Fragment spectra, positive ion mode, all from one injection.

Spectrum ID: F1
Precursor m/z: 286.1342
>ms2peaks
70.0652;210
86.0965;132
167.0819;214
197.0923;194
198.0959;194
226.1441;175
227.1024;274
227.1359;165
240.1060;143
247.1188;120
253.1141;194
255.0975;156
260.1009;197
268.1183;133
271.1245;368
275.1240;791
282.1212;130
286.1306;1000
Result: Low-mass fragments fit 167.0819 C8H11N2O2+, 86.0965 C5H12N+, 70.0652 C4H8N+. No formula scored well. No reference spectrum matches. RT = 396 s

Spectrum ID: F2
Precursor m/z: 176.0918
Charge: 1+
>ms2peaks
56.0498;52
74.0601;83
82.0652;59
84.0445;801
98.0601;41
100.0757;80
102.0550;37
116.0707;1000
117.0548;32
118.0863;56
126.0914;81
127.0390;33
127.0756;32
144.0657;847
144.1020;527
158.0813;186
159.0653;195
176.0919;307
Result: Mass differences fit NH3 to 159.0653, H2O to 158.0813, CH4O to 144.0657, C2H4O2 to 116.0707. Main product ions: 144.0657 C6H10NO3+, 116.0707 C5H10NO2+. Tentatively dimethyl 2-aminopentanedioate, COC(=O)CCC(N)C(=O)OC or a related isomer (C7H13NO4, [M+H]+). RT = 397 s.
Possible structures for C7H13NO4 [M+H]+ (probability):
dimethyl 2-aminopentanedioate, COC(=O)CCC(N)C(=O)OC: 0.40
other: 0.60

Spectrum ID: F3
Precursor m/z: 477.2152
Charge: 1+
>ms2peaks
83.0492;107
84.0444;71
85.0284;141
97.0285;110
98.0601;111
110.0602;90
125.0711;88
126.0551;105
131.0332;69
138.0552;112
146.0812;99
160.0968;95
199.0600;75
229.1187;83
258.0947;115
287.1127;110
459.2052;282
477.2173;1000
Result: Mass differences fit H2O to 459.2052. Low-mass fragments fit 138.0552 C7H8NO2+, 98.0601 C5H8NO+, 85.0284 C4H5O2+. No formula scored well. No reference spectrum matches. RT = 397 s

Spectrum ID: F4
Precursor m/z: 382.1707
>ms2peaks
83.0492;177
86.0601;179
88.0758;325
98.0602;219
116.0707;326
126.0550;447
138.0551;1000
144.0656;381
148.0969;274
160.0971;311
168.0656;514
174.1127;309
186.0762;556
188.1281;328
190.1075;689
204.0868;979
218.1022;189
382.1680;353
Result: Tentatively alpha-Fucp-(1->3)-GlcpNAcOMe, COC1OC(CO)C(O)C(OC2OC(C)C(O)C(O)C2O)C1NC(C)=O or a related isomer (C15H27NO10, [M+H]+). Likely class: Organooxygen compounds. RT = 398 s

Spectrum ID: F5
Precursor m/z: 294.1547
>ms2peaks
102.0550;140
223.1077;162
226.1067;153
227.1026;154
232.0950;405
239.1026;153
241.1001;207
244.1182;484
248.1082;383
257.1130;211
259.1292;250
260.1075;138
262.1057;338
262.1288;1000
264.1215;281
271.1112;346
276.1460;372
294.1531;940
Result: Mass differences fit CH4O to 262.1288. C12H24NO7+; most likely C12H23NO7 as [M+H]+. No structure assigned. RT = 398 s

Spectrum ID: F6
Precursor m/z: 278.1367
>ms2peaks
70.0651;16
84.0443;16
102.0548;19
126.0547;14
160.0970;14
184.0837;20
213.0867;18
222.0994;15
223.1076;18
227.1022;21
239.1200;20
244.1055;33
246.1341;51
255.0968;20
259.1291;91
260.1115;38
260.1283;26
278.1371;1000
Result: Low-mass fragments fit 102.0548 C4H8NO2+, 84.0443 C4H6NO+, 70.0651 C4H8N+. No formula scored well. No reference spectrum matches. RT = 400 s

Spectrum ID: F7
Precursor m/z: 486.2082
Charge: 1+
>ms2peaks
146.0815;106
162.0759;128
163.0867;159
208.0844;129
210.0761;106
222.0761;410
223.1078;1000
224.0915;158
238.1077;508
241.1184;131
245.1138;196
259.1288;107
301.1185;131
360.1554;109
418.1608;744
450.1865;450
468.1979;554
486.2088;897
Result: Mass differences fit H2O to 468.1979, 2 H2O to 450.1865. Low-mass fragments fit 162.0759 C6H12NO4+, 146.0815 C6H12NO3+. Formula candidates: C21H32N3O10+ (93% of fragment height). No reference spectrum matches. RT = 401 s

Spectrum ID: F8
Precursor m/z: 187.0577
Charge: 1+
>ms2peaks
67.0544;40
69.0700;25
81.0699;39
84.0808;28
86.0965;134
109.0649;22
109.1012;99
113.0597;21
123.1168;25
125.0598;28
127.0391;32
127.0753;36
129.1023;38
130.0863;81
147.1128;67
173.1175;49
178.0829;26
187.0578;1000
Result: No formula scored well. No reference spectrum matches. RT = 401 s

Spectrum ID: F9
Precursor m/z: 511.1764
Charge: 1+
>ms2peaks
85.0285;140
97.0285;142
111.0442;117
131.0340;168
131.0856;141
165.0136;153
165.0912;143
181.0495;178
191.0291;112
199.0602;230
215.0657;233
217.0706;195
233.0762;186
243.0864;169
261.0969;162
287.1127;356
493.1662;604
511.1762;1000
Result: Mass differences fit H2O to 493.1662. Low-mass fragments fit 165.0912 C10H13O2+, 131.0340 C5H7O4+, 97.0285 C5H5O2+. No formula scored well. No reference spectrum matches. RT = 404 s

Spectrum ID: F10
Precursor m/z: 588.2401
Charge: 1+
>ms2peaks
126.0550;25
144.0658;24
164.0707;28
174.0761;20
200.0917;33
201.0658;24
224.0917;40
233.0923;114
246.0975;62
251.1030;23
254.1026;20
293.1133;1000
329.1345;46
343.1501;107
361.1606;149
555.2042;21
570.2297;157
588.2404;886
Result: Mass differences fit H2O to 570.2297. Formula candidates: C25H38N3O13+ (97% of fragment height). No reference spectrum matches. RT = 405 s

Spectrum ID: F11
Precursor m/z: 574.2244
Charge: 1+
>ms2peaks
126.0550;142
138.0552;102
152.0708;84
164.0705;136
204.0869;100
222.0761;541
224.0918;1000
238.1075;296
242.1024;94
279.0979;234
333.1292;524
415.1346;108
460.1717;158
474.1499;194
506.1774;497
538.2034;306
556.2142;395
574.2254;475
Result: Mass differences fit H2O to 556.2142, 2 H2O to 538.2034. Low-mass fragments fit 152.0708 C8H10NO2+, 138.0552 C7H8NO2+, 126.0550 C6H8NO2+. Formula candidates: C24H36N3O13+ (100% of fragment height). The first would be C24H35N3O13 as [M+H]+. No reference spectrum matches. RT = 406 s

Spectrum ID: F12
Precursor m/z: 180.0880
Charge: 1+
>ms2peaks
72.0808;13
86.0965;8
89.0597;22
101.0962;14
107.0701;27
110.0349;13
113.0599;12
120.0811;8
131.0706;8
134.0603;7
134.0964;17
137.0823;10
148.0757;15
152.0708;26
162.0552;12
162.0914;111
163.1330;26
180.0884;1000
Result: Tentative composition C7H10N5O+. This spectrum alone may not be enough to confirm it. RT = 406 s

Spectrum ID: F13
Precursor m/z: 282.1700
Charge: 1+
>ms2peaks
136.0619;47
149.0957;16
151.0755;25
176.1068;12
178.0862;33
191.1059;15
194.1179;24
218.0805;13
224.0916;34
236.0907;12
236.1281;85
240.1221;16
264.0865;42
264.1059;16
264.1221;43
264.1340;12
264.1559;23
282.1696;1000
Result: Mass differences fit C3H6 to 240.1221, C2H6O to 236.1281, C3H9NO2 to 191.1059. Composition C15H24NO4+; not identified further. This scan alone may not settle the call. RT = 407 s

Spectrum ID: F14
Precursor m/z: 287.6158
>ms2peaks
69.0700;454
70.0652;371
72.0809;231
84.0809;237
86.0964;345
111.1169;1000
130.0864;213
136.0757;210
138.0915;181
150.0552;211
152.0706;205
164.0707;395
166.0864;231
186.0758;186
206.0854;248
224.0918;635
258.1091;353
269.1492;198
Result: Low-mass fragments fit 86.0964 C5H12N+, 70.0652 C4H8N+, 69.0700 C5H9+. No formula scored well. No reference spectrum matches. RT = 407 s

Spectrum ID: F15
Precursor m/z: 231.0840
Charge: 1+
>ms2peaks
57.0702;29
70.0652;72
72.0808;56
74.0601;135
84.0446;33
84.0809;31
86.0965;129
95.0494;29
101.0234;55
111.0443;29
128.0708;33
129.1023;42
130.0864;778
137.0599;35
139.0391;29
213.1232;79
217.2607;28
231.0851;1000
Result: Low-mass fragments fit 74.0601 C3H8NO+, 72.0808 C4H10N+, 70.0652 C4H8N+. No formula scored well. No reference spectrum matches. RT = 408 s

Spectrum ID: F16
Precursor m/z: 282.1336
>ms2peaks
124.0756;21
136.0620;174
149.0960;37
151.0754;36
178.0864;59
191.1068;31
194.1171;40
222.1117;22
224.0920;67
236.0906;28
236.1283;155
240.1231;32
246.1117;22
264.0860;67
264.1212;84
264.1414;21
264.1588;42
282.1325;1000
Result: Mass differences fit 2 H2O to 246.1117, C2H2O to 240.1231, CH2O2 to 236.1283, C2H4O2 to 222.1117. C14H20NO5+; most likely C14H19NO5 as [M+H]+. No structure assigned. RT = 409 s

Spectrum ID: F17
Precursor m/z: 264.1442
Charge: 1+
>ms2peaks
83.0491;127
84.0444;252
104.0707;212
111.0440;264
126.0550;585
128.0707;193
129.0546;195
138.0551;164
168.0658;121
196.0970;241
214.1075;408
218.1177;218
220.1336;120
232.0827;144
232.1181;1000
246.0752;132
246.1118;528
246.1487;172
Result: Mass differences fit CH4O to 232.1181. Fragments: 232.1181 C10H18NO5+, 214.1075 C10H16NO4+, 126.0550 C6H8NO2+. Tentative composition C11H22NO6+. RT = 409 s

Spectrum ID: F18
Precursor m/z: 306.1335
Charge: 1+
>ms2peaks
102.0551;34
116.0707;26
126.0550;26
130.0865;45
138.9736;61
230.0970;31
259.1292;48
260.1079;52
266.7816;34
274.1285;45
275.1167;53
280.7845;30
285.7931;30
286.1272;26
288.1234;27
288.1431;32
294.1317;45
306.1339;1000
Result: Mass differences fit H2O to 288.1234. Tentative composition C16H20NO5+. This spectrum alone may not be enough to confirm it. RT = 409 s

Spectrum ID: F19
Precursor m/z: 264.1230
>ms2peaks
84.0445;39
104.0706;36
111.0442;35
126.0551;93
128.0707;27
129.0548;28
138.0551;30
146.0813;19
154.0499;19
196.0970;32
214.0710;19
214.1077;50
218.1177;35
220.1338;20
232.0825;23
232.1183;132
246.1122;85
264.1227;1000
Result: Mass differences fit H2O to 246.1122, CO2 to 220.1338, CH2O2 to 218.1177. Fragment formulas: 246.1122 C14H16NO3+, 126.0551 C6H8NO2+. Composition C14H18NO4+; not identified further. RT = 410 s

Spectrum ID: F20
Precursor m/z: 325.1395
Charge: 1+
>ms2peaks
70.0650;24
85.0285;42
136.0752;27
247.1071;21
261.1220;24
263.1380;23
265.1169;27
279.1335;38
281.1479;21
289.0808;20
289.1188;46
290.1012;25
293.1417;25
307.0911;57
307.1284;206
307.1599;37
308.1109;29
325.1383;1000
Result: Mass differences fit H2O to 307.1284, 2 H2O to 289.1188, CH2O2 to 279.1335. Fragments: 307.1284 C15H19N2O5+, 289.1188 C15H17N2O4+, 279.1335 C14H19N2O4+, 136.0752 C8H10NO+, 85.0285 C4H5O2+, 70.0650 C4H8N+. C15H21N2O6+; most likely C15H20N2O6 as [M+H]+. No structure assigned. RT = 411 s

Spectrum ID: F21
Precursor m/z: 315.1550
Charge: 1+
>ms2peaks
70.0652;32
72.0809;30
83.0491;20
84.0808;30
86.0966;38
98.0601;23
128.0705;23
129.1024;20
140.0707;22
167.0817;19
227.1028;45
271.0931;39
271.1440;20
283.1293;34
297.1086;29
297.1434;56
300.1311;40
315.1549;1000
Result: Mass differences fit CH4O to 283.1293. Main product ions: 283.1293 C13H19N2O5+, 271.0931 C11H15N2O6+, 227.1028 C10H15N2O4+, 86.0966 C5H12N+. Composition C14H23N2O6+; not identified further. RT = 411 s

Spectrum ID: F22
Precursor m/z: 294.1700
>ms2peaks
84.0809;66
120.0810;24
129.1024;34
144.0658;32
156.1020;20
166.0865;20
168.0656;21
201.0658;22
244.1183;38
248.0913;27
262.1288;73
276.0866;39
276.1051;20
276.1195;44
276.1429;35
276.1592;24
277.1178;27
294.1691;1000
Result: Mass differences fit H2O to 276.1592. Tentative composition C16H24NO4+. RT = 414 s

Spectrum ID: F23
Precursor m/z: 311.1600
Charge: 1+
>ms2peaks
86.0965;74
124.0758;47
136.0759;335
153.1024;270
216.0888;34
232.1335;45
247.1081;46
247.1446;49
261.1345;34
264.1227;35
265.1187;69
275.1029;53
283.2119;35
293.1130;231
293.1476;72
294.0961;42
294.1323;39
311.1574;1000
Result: Mass differences fit C2H6O to 265.1187, CH2O2 + H2O to 247.1446. Low-mass fragments fit 153.1024 C8H13N2O+, 136.0759 C8H10NO+, 86.0965 C5H12N+. No formula scored well. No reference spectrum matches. RT = 414 s

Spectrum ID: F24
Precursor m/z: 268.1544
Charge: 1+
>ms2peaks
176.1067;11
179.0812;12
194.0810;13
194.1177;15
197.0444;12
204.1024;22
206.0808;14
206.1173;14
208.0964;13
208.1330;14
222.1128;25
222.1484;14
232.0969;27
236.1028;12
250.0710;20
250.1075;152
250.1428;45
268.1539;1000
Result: Mass differences fit H2O to 250.1428, C2H6O to 222.1128. Composition C14H22NO4+; not identified further. RT = 415 s

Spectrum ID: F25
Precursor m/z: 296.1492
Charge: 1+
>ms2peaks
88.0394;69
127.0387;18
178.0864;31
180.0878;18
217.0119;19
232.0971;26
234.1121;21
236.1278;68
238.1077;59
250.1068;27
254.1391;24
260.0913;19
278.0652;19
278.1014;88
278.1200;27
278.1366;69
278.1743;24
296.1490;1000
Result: Mass differences fit C2H2O to 254.1391, C2H6O to 250.1068, C2H4O2 to 236.1278. Fragment formulas: 250.1068 C13H16NO4+, 238.1077 C12H16NO4+, 236.1278 C13H18NO3+, 232.0971 C13H14NO3+, 178.0864 C10H12NO2+, 88.0394 C3H6NO2+. C15H22NO5+; most likely C15H21NO5 as [M+H]+. No structure assigned. RT = 415 s

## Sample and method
Source given for the study: environmental samples
This injection: method: laboratory 24; material: marine dissolved organic matter, PPL extract; extract: PPL solid-phase extraction
Study: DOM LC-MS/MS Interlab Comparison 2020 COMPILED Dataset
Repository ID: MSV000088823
